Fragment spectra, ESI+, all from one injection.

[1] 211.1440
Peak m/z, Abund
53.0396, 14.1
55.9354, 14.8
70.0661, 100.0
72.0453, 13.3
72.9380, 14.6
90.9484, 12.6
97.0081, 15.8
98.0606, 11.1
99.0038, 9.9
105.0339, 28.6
Tentatively Cyclo(proline-leucine), CC(C)CC1NC(=O)C2CCCN2C1=O or a related isomer (C11H18N2O2, [M+H]+). Likely class: Carboxylic acids and derivatives. Confidence 0.56. Observed at 231 s.
Fragment ions: m/z 53.0396 C4H5+; m/z 70.0661 C4H8N+; m/z 72.0453 C3H6NO+; m/z 98.0606 C5H8NO+; m/z 105.0339 C7H5O+
Chance of each structure for C11H18N2O2 [M+H]+: Cyclo(proline-leucine), CC(C)CC1NC(=O)C2CCCN2C1=O (0.56); none of these (0.44)

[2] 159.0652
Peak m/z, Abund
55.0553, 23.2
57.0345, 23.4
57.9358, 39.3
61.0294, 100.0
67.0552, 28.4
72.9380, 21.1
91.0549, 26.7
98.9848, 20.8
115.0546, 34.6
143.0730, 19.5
C7H11O4+; most likely C7H10O4 as [M+H]+. No structure assigned. Observed at 233 s.

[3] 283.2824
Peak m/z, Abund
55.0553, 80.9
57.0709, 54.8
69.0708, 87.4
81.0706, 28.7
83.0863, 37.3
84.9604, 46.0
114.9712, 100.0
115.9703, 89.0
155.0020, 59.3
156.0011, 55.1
Fragments with one fitting formula: 83.0863 C6H11+, 81.0706 C6H9+, 69.0708 C5H9+. Observed at 233 s.

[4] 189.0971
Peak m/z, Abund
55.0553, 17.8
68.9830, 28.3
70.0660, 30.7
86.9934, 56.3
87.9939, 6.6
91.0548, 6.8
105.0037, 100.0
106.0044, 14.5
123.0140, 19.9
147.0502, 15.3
Precursor loses C3H6 to 147.0502. Observed at 234 s.

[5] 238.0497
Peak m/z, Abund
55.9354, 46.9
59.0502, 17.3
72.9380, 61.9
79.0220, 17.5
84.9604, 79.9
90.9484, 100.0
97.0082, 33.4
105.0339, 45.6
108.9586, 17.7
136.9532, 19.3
Likely inorganic or metal-containing ion. Confidence 0.80. Observed at 234 s.

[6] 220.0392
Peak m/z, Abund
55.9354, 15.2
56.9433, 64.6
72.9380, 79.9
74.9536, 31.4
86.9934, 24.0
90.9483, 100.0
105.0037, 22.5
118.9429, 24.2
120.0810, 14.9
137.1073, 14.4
Likely inorganic or metal-containing ion. Confidence 0.80. Observed at 235 s.

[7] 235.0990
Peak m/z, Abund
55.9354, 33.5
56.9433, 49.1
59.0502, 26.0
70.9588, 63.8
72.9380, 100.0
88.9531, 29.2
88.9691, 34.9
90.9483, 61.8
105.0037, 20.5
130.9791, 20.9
Reads as iron adduct ion (FeC9H23O3+). Confidence 0.78. Observed at 236 s.

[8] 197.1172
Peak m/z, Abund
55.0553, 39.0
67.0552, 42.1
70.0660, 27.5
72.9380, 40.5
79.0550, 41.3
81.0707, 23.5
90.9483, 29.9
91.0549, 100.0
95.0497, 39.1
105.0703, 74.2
Fragments with one fitting formula: 105.0703 C8H9+, 95.0497 C6H7O+, 91.0549 C7H7+, 81.0707 C6H9+, 79.0550 C6H7+. Often a marker: 91.0549 (benzyl or tropylium); isomers are possible. Observed at 237 s.

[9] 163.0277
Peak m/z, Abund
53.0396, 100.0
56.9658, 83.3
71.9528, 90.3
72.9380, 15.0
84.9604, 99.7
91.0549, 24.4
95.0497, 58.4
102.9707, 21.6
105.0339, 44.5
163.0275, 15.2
Reads as calcium adduct ion (CaC5H10NONa+). Confidence 0.61. Observed at 237 s.

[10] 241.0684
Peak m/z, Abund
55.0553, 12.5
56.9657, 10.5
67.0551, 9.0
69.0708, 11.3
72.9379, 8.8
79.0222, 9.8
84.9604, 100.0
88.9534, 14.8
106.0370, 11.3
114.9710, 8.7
Fragments with one fitting formula: 69.0708 C5H9+, 67.0551 C5H7+. Observed at 238 s.

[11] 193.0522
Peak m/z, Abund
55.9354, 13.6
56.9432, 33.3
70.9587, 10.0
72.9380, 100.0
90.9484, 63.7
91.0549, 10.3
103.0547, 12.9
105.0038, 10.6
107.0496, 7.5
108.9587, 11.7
Reads as iron adduct ion (FeC6H17O3+). Confidence 0.95. Observed at 238 s.

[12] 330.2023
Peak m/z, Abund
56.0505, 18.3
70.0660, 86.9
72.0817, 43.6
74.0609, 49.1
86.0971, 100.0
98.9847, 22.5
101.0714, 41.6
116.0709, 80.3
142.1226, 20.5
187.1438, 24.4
Tentative composition C15H28N3O5+. Confidence 0.58. Observed at 240 s.
Fragment ions: m/z 56.0505 C3H6N+; m/z 70.0660 C4H8N+; m/z 72.0817 C4H10N+; m/z 74.0609 C3H8NO+; m/z 86.0971 C5H12N+; m/z 101.0714 C4H9N2O+; m/z 116.0709 C5H10NO2+; m/z 142.1226 C8H16NO+
Chance of each structure for C15H27N3O5 [M+H]+: Thr-Ile-Pro, CCC(C)C(NC(=O)C(N)C(C)O)C(=O)N1CCCC1C(=O)O (0.15); Leu-Thr-Pro, CC(C)CC(N)C(=O)NC(C(=O)N1CCCC1C(=O)O)C(C)O (0.09); Ile-Thr-Pro, CCC(C)C(N)C(=O)NC(C(=O)N1CCCC1C(=O)O)C(C)O (0.09); Thr-Leu-Pro, CC(C)CC(NC(=O)C(N)C(C)O)C(=O)N1CCCC1C(=O)O (0.08); none of these (0.59)

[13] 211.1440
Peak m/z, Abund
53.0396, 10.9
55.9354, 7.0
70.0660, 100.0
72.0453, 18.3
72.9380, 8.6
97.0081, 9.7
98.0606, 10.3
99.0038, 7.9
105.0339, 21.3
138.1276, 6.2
Tentatively Cyclo(proline-leucine), CC(C)CC1NC(=O)C2CCCN2C1=O or a related isomer (C11H18N2O2, [M+H]+). Likely class: Carboxylic acids and derivatives. Confidence 0.56. Observed at 241 s.
Fragment ions: m/z 53.0396 C4H5+; m/z 70.0660 C4H8N+; m/z 72.0453 C3H6NO+; m/z 98.0606 C5H8NO+; m/z 105.0339 C7H5O+; m/z 138.1276 C9H16N+ (C2H3NO2 lost)
Chance of each structure for C11H18N2O2 [M+H]+: Cyclo(proline-leucine), CC(C)CC1NC(=O)C2CCCN2C1=O (0.56); none of these (0.44)

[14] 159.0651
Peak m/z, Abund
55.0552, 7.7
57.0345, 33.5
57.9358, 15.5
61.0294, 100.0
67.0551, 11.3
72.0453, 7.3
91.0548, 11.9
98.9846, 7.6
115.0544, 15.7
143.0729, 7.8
C7H11O4+; most likely C7H10O4 as [M+H]+. No structure assigned. Confidence 0.75. Observed at 242 s.
Fragment ions: m/z 55.0552 C4H7+; m/z 57.0345 C3H5O+; m/z 61.0294 C2H5O2+ (C5H6O2 lost); m/z 67.0551 C5H7+ (C2H4O4 lost)

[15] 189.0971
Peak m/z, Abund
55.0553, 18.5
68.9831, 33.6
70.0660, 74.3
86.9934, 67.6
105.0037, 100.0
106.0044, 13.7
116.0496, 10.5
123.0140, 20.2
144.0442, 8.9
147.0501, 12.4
Precursor loses C3H6 to 147.0501. Observed at 244 s.

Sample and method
Sample origin: Desmonostoc muscorum
Instrument: Q Exactive Focus
Preparation in this study: SPE fractionation with n-hexane, ethyl acetate and methanol; analysed on a Q Exactive Focus.
Strain: LEGE 12446
Method: Q Exactive Focus
Material: cyanobacterial biomass extract
Dataset: Desmonostoc muscorum LEGE 12446
Keywords: Cyanobacteria, Natural Products
